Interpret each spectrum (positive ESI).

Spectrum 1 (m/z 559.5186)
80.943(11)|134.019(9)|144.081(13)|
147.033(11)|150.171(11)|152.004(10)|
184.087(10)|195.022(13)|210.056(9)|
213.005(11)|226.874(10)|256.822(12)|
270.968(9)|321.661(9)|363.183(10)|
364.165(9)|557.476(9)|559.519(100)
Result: Ion formula probably C34H68N2NaO2+. Another ion of the same compound would help confirm this. RT 10.5 min.

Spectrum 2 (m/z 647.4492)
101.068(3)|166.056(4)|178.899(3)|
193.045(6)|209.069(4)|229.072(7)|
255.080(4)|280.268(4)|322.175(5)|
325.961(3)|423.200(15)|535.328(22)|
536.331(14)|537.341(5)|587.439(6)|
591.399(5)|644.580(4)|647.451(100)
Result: Ion formula probably C36H64NaO8+. Another ion of the same compound would help confirm this. RT 11.0 min.

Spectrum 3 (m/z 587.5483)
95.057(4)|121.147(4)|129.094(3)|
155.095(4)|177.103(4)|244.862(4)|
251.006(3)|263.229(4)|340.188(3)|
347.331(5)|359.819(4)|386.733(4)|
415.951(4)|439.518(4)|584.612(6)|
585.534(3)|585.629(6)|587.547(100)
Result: Ion formula probably C36H72N2NaO2+. Another ion of the same compound would help confirm this. RT 10.5 min.

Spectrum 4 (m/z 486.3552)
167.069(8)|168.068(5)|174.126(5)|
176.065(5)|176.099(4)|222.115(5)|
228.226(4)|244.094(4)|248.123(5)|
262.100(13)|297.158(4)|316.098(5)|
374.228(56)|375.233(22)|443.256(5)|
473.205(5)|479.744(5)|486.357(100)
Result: Likely formula C28H49NO4 ([M+Na]+, ion C28H49NNaO4+). Another ion of the same compound would help confirm this. (p = 0.79). RT 9.9 min.
Peaks: 486.357 = C28H49NNaO4+ (precursor) | 374.228 = C20H33NNaO4+ | 248.123 = C12H19NNaO3+ | 174.126 = C12H16N+

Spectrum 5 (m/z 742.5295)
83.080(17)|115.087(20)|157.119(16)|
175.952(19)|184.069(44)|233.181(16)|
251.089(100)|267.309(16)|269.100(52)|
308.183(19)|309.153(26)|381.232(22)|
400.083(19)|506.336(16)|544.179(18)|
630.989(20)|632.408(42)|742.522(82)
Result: Small ions: 115.087 C5H11N2O+. Formula: undetermined. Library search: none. RT 11.1 min.

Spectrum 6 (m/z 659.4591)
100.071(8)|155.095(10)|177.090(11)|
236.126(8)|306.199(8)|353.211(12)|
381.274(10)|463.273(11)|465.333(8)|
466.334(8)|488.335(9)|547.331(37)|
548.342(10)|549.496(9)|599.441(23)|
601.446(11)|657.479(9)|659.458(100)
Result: Likely formula C36H64N2O7 ([M+Na]+, ion C36H64N2NaO7+). A better scan would help confirm this. (p = 0.83). RT 9.7 min.
Peaks: 659.458 = C36H64N2NaO7+ (precursor) | 601.446 = C35H62NaO6+ (loss of CH2N2O) | 547.331 = C28H48N2NaO7+ | 463.273 = C23H40N2NaO6+ | 353.211 = C23H29O3+ | 177.090 = C11H13O2+

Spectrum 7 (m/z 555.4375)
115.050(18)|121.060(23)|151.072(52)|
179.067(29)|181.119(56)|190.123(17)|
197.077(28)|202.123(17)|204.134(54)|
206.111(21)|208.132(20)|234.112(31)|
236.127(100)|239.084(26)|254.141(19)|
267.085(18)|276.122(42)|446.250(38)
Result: Tentative formulas, best first: C31H59N2O6+ 0.18. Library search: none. RT 9.6 min.

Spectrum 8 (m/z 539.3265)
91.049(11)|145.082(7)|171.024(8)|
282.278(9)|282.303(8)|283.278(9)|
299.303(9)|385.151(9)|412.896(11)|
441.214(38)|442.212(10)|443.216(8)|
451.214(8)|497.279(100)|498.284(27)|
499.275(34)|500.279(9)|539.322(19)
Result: Ion formula probably C31H49NaO4P+. Another ion of the same compound would help confirm this. (p = 0.73). RT 10.4 min.
Peaks: 539.322 = C31H49NaO4P+ (precursor) | 497.279 = C28H43NaO4P+ (loss of C3H6) | 441.214 = C24H35NaO4P+ (loss of C7H14) | 385.151 = C20H27NaO4P+

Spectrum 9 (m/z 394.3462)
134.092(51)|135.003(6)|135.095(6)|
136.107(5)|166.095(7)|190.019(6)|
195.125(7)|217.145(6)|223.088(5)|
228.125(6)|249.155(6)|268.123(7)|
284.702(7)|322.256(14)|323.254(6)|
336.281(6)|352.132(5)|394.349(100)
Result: Ion formula probably C28H44N+. RT 10.6 min.

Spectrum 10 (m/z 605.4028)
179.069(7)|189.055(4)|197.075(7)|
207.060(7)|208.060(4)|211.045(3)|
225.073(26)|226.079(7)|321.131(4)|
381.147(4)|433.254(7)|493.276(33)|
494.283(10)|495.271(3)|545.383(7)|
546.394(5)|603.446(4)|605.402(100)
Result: Likely formula C33H58O8 ([M+Na]+, ion C33H58NaO8+). A better scan would help confirm this. (p = 0.73). RT 10.2 min.
Peaks: 605.402 = C33H58NaO8+ (precursor) | 493.276 = C25H42NaO8+ | 433.254 = C23H38NaO6+ | 211.045 = C6H11O8+ | 189.055 = C11H9O3+ | 179.069 = C10H11O3+

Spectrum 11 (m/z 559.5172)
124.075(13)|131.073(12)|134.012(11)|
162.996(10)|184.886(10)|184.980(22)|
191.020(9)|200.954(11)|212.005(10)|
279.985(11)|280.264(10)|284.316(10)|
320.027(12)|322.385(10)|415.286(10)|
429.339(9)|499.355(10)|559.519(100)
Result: Ion formula probably C34H68N2NaO2+. Another ion of the same compound would help confirm this. RT 11.1 min.

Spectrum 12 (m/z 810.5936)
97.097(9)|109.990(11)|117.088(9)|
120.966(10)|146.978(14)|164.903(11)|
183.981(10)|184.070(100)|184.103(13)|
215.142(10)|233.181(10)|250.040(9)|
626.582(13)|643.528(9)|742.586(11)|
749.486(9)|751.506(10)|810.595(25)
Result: Ion formula probably C46H85NO8P+. A better scan would help confirm this. RT 10.2 min.

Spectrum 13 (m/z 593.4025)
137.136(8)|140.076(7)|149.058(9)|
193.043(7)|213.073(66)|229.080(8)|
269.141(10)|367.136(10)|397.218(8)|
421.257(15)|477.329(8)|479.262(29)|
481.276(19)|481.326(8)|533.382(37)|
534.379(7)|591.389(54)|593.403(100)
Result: Tentatively tris(2-ethylhexyl) 2-acetyloxypropane-1,2,3-tricarboxylate, CCCCC(CC)COC(=O)CC(CC(=O)OCC(CC)CCCC)(OC(C)=O)C(=O)OCC(CC)CCCC (C32H58O8, [M+Na]+). A better scan would help confirm this. (p = 0.53). RT 10.1 min.
Peaks: 593.403 = C32H58NaO8+ (precursor) | 481.276 = C24H42NaO8+ | 479.262 = C24H40NaO8+ | 421.257 = C22H38NaO6+ | 367.136 = C16H24NaO8+ | 213.073 = C8H14NaO5+
Structure candidates for C32H58O8 [M+Na]+, most likely first: tris(2-ethylhexyl) 2-acetyloxypropane-1,2,3-tricarboxylate, CCCCC(CC)COC(=O)CC(CC(=O)OCC(CC)CCCC)(OC(C)=O)C(=O)OCC(CC)CCCC (0.53) | CC(=O)OC(CC(=O)OCCCCCC(C)C)(CC(=O)OCCCCCC(C)C)C(=O)OCCCCCC(C)C (0.05) | something else (0.42)

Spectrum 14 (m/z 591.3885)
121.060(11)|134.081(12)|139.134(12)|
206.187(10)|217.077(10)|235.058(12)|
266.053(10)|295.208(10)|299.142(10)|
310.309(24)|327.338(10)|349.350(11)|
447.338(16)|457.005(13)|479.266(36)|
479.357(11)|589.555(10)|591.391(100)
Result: Ion formula probably C34H55O8+. A better scan would help confirm this. RT 9.6 min.

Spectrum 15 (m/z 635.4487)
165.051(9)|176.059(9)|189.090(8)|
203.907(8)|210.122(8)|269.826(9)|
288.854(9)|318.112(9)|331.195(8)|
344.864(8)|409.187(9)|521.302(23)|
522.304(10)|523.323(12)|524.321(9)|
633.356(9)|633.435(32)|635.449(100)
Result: Ion formula probably C35H64NaO8+. Another ion of the same compound would help confirm this. RT 10.9 min.

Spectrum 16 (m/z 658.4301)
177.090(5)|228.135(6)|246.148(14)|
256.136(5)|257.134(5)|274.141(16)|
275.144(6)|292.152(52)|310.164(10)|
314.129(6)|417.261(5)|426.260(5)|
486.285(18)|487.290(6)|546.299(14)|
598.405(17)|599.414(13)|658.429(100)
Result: Ion formula probably C36H61NNaO8+. Another ion of the same compound would help confirm this. (p = 0.59). RT 9.8 min.
Peaks: 658.429 = C36H61NNaO8+ (precursor) | 598.405 = C34H57NNaO6+ (loss of C2H4O2) | 546.299 = C28H45NNaO8+ | 486.285 = C26H41NNaO6+ | 426.260 = C24H37NNaO4+ | 310.164 = C16H24NO5+ | 246.148 = C15H20NO2+ | 228.135 = C13H19NNaO+ | 177.090 = C11H13O2+

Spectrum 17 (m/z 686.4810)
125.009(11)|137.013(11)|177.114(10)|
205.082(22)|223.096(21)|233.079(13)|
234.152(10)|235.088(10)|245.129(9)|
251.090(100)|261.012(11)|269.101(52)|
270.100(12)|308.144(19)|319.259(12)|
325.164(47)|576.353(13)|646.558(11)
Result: Ion formula probably C37H68NO10+. Another ion of the same compound would help confirm this. (p = 0.62). RT 10.2 min.
Peaks: 325.164 = C17H25O6+ | 308.144 = C23H18N+ | 269.101 = C13H17O6+ | 251.090 = C13H15O5+ | 233.079 = C13H13O4+ | 223.096 = C12H15O4+ | 125.009 = C2H5O6+

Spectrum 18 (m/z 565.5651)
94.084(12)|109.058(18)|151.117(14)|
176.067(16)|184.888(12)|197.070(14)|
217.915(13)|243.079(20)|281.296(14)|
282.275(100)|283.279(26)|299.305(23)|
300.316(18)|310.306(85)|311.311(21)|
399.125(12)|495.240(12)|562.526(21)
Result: Ion formula C36H73N2O2+; adduct and structure open. A better scan would help confirm this. Much of the strong signal is not assigned to this ion. RT 10.5 min.

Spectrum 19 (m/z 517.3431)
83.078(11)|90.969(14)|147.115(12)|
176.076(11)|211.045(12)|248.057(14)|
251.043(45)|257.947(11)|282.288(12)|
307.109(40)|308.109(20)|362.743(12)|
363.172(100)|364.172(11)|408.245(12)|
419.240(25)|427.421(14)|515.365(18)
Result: Ion formula C31H50O4P+; adduct and structure open. A better scan would help confirm this. Much of the strong signal is not assigned to this ion. RT 10.4 min.

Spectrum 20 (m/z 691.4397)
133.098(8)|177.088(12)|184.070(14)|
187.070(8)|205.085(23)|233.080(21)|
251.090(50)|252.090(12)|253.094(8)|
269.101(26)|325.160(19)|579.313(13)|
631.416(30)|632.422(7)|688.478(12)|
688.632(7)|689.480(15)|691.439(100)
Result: Ion formula probably C37H64NaO10+. (p = 0.59). RT 10.2 min.
Peaks: 691.439 = C37H64NaO10+ (precursor) | 631.416 = C35H60NaO8+ (loss of C2H4O2) | 579.313 = C29H48NaO10+ | 251.090 = C13H15O5+ | 205.085 = C12H13O3+ | 177.088 = C9H14NaO2+

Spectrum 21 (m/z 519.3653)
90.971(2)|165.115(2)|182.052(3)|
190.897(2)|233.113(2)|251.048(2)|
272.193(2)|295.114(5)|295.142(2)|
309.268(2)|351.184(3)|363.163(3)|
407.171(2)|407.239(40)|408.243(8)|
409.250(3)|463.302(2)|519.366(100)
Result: Likely formula C29H52O6 ([M+Na]+, ion C29H52NaO6+). A better scan would help confirm this. (p = 0.77). RT 10.4 min.
Peaks: 519.366 = C29H52NaO6+ (precursor) | 463.302 = C25H44NaO6+ (loss of C4H8) | 407.239 = C21H36NaO6+ | 295.114 = C13H20NaO6+ | 233.113 = C12H18NaO3+

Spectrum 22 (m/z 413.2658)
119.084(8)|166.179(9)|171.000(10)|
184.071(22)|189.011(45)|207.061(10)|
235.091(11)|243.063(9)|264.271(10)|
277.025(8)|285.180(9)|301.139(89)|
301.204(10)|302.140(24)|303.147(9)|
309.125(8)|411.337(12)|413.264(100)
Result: [M+Na]+ of C24H38O4; a weak lead is Dioctyl Phthalate, CCCCCCCCOC(=O)c1ccccc1C(=O)OCCCCCCCC or something close to it. RT 9.8 min.

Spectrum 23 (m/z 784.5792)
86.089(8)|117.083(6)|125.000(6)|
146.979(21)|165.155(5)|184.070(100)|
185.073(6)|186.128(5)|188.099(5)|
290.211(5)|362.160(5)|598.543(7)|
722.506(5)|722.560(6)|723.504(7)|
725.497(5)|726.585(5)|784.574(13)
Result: Ion formula probably C44H83NO8P+. RT 10.0 min.

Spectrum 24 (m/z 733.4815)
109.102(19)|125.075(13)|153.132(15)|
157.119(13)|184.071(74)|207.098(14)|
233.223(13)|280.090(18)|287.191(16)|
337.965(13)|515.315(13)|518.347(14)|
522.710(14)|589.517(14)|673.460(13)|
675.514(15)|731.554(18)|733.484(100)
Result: Losses from the precursor: C2H4O2 to 673.460. Small ions: 109.102 C8H13+. Formula: undetermined. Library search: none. RT 10.8 min.

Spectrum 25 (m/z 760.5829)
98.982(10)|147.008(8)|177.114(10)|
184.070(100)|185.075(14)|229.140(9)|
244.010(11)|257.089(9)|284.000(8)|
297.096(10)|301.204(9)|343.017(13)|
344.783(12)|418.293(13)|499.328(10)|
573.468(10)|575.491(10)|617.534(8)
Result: Ion formula probably C42H83NO8P+. RT 11.0 min.

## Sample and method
Acquired on: maXis
Run type: blank
Data set: 3D WinCF Tubes
MassIVE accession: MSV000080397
